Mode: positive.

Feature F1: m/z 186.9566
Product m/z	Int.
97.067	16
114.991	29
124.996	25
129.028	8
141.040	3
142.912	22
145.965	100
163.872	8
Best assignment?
Likely inorganic or metal-containing ion. A better scan would help confirm this. The spectrum may be mixed. Retention 2.6 min. Collision energy 35.

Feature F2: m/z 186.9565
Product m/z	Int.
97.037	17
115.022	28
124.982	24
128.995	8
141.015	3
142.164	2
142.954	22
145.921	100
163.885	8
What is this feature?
Likely inorganic or metal-containing ion. The spectrum may be mixed. Retention 2.7 min. Collision energy 35.

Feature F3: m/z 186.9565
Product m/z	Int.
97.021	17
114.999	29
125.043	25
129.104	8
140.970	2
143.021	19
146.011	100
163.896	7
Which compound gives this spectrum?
Likely inorganic or metal-containing ion. A better scan would help confirm this. The spectrum may be mixed. Retention 2.7 min. Collision energy 35.

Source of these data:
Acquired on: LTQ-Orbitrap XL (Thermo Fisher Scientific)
Run details: a blank or control run
Project: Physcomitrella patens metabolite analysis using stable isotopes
